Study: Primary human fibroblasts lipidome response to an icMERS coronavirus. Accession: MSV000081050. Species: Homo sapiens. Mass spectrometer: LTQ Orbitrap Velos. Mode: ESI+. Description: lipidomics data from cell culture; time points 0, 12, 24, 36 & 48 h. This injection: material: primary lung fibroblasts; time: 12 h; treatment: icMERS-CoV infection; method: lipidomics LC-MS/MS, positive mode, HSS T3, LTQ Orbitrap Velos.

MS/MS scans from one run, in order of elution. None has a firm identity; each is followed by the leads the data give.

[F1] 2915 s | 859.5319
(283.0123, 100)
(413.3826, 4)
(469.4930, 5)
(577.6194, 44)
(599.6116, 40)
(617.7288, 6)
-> Ion C43H81NaO13P+, likely [M+Na]+ of C43H81O13P; structure open. This scan alone may not settle the call.

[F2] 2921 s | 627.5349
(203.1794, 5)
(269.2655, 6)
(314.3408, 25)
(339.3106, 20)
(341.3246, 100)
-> Best ion formula, uncertain: C41H71O4+. This scan alone may not settle the call. Much of the strong signal is not assigned to this ion.

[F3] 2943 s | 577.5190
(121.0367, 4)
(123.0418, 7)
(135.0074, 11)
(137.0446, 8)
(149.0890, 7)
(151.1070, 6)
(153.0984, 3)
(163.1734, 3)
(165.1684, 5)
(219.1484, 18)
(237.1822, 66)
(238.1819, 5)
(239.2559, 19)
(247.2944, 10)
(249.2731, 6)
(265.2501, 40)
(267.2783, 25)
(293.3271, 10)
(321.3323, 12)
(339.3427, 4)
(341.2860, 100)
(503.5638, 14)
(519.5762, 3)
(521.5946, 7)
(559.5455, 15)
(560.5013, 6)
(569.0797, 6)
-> Composition C37H69O4+; not identified further. This scan alone may not settle the call.

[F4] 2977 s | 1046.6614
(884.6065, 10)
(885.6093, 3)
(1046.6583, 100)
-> Tentatively iGb3Cer d18:1/16:0, CCCCCCCCCCCCCC=CC(O)C(COC1OC(CO)C(OC2OC(CO)C(O)C(OC3OC(CO)C(O)C(O)C3O)C2O)C(O)C1O)NC(=O)CCCCCCCCCCCCCCC or a related isomer (C52H97NO18, [M+Na]+).
Candidates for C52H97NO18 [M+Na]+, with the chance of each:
CCCCCCCCCCCCCC=CC(O)C(COC1OC(CO)C(OC2OC(CO)C(OC3OC(CO)C(O)C(O)C3O)C(O)C2O)C(O)C1O)NC(=O)CCCCCCCCCCCCCCC 0.11
iGb3Cer d18:1/16:0, CCCCCCCCCCCCCC=CC(O)C(COC1OC(CO)C(OC2OC(CO)C(O)C(OC3OC(CO)C(O)C(O)C3O)C2O)C(O)C1O)NC(=O)CCCCCCCCCCCCCCC 0.07
other 0.82
Peak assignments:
884.6065 C46H87NNaO13+
1046.6583 C52H97NNaO18+ (precursor)

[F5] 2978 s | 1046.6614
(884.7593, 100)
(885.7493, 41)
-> Best ion formula, uncertain: C52H97NNaO18+. This scan alone may not settle the call.

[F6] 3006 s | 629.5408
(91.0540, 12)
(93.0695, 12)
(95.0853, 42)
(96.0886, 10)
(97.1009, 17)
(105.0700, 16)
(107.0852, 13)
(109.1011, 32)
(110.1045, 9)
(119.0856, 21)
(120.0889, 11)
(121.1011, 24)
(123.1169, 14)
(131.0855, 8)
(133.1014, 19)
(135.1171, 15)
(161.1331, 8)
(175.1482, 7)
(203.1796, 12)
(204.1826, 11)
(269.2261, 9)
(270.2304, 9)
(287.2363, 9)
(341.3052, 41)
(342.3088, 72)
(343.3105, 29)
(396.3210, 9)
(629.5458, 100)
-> By mass alone: 161.1331 C12H17+, 135.1171 C10H15+, 133.1014 C10H13+, 131.0855 C10H11+, 123.1169 C9H15+, 121.1011 C9H13+, 119.0856 C9H11+, 109.1011 C8H13+, 107.0852 C8H11+, 105.0700 C8H9+, 97.1009 C7H13+, 95.0853 C7H11+, 93.0695 C7H9+, 91.0540 C7H7+. No confident formula. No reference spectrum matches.

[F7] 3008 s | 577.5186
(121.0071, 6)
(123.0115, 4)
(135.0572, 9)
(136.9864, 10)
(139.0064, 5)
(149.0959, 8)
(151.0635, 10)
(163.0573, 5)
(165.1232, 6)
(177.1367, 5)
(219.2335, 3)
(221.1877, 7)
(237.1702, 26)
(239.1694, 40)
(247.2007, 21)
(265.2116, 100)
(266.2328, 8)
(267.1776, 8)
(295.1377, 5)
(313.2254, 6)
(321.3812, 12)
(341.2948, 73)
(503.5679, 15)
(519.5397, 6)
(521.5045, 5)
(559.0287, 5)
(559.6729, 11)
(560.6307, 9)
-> Composition C37H69O4+; not identified further. This scan alone may not settle the call. Much of the strong signal is not assigned to this ion.

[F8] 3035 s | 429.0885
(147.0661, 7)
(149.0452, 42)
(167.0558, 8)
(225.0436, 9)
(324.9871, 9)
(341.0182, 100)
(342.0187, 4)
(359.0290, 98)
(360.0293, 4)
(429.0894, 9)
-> Reads as siloxane background ion.

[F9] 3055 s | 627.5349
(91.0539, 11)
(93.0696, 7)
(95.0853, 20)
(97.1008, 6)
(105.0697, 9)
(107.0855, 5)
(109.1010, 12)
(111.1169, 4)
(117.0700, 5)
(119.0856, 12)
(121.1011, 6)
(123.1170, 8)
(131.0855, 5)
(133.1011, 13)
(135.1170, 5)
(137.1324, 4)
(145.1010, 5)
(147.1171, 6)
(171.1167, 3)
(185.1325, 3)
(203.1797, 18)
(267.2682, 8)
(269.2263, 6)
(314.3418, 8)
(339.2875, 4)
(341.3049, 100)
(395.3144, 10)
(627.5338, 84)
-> Best ion formula, uncertain: C41H71O4+.
Peak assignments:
91.0539 C7H7+
93.0696 C7H9+
95.0853 C7H11+
97.1008 C7H13+
105.0697 C8H9+
107.0855 C8H11+
109.1010 C8H13+
111.1169 C8H15+
117.0700 C9H9+
119.0856 C9H11+
121.1011 C9H13+
123.1170 C9H15+
131.0855 C10H11+
133.1011 C10H13+
135.1170 C10H15+
145.1010 C11H13+
147.1171 C11H15+
203.1797 C15H23+
267.2682 C18H35O+
269.2263 C20H29+
341.3049 C21H41O3+
395.3144 C24H43O4+
627.5338 C41H71O4+ (precursor)

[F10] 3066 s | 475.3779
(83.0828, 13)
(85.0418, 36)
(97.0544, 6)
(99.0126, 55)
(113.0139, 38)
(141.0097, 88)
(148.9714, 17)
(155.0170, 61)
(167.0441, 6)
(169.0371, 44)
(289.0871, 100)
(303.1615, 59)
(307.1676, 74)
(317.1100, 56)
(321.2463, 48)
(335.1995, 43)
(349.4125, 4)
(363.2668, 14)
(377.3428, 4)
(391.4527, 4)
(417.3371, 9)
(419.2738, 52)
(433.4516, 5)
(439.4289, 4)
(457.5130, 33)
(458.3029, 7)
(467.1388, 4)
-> Composition C30H51O4+; not identified further. This scan alone may not settle the call. Much of the strong signal is not assigned to this ion.

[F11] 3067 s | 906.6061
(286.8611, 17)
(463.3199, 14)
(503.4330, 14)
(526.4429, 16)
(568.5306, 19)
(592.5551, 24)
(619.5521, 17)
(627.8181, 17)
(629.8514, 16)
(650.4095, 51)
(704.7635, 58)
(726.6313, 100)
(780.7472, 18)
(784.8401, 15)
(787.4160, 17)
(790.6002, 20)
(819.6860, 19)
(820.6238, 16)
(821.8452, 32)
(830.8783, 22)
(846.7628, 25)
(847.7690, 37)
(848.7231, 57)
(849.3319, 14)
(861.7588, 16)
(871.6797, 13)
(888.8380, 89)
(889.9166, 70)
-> A weak lead: PI O-38:4;O, C47H85O13P, [M+NH4]+. Much of the strong signal is not assigned to this ion.

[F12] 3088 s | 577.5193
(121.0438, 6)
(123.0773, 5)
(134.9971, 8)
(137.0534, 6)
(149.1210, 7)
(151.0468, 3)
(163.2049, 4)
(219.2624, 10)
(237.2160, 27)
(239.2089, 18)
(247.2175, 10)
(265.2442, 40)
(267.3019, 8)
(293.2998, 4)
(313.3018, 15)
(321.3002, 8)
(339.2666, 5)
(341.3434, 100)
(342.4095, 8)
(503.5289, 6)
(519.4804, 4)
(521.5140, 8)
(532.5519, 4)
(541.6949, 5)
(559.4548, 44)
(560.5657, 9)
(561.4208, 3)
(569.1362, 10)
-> Composition C37H69O4+; not identified further. This scan alone may not settle the call.

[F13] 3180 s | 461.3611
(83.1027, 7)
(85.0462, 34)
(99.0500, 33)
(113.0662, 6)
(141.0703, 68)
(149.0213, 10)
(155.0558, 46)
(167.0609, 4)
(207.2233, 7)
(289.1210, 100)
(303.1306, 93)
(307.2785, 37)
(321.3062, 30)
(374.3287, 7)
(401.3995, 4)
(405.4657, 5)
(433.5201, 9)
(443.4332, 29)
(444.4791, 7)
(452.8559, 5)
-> Composition C29H49O4+; not identified further. This scan alone may not settle the call. Much of the strong signal is not assigned to this ion.

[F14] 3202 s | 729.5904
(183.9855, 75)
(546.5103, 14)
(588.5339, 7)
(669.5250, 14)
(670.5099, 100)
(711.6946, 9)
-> Best ion formula, uncertain: C41H82N2O6P+. This scan alone may not settle the call.

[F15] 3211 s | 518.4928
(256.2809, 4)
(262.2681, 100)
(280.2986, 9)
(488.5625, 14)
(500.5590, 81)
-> Composition C34H64NO2+; not identified further. This scan alone may not settle the call.
